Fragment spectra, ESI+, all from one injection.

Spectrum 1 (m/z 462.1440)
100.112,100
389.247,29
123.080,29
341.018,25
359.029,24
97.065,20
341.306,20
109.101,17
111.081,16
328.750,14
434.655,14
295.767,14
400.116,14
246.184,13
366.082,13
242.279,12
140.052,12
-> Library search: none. Formula: undetermined. Low-mass fragments fit 123.080 C8H11O+, 109.101 C8H13+, 100.112 C6H14N+, 97.065 C6H9O+. Eluted at 34.8 min.

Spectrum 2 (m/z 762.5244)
577.577,100
183.994,19
744.661,13
621.597,9
399.288,9 C26H39O3+
476.411,3
475.408,3
745.603,2
-> Ion formula probably C40H77NO10P+. A better scan would help confirm this. Confidence 0.73. Eluted at 35.4 min.

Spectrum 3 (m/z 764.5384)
623.557,100 C39H75O5+
579.566,89 C38H75O3+
746.540,38
547.562,17
184.053,11
578.566,7
621.573,7
747.625,7
577.712,6
701.828,6
401.361,5 C24H49O4+
339.271,5
404.262,5 C20H38NO7+
509.365,4
313.273,3
185.045,3
589.578,3
729.591,3
705.541,3
451.178,2
373.392,2
605.609,2
460.341,2
525.464,2
214.832,2
631.919,2
721.648,2
-> Ion formula probably C40H79NO10P+. Class: Glycerophospholipids. Confidence 0.56. Eluted at 36.0 min.

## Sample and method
Organism: Mus musculus
Mass spectrometer: LTQ Orbitrap Velos
Study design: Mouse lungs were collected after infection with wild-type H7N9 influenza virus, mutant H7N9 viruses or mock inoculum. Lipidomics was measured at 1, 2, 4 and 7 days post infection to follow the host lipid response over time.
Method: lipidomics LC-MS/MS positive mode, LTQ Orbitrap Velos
Time: 4 days
Material: lung
Data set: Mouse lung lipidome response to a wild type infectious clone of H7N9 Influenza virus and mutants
